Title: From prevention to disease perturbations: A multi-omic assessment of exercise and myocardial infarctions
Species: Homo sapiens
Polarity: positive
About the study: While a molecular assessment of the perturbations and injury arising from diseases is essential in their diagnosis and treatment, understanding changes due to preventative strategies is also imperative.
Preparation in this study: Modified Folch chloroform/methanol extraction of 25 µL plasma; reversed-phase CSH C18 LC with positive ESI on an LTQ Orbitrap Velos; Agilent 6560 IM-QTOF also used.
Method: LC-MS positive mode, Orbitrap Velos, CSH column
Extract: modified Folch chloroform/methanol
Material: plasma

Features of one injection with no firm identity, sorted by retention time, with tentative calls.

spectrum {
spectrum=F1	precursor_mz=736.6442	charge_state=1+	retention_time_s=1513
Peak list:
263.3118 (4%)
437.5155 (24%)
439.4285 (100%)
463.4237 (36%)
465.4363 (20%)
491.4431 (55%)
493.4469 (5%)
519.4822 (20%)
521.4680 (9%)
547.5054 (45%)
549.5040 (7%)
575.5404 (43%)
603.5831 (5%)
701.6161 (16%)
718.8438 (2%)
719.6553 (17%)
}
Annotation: Ion formula C45H86NO6+; adduct and structure open. A better scan would help confirm this.

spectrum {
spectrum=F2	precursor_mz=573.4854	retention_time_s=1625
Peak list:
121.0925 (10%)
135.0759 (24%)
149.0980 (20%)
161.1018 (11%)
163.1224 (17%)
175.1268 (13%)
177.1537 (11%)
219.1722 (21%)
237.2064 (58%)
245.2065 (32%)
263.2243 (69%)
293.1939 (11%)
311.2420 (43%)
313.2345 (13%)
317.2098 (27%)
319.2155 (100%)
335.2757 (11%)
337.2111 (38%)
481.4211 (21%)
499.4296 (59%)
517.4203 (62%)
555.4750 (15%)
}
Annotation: Neutral losses: H2O to 555.4750. Small ions: 163.1224 C10H15N2+.

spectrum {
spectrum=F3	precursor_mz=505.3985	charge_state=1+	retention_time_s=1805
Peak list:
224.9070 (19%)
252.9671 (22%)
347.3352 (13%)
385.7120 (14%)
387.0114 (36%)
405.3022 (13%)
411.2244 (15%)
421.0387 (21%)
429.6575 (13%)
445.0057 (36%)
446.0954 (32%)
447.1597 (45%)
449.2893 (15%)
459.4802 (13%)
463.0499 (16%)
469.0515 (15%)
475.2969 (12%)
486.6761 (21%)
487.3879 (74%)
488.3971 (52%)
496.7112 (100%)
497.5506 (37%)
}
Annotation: Ion formula probably C30H53N2O4+. Much of the strong signal is not assigned to this ion.
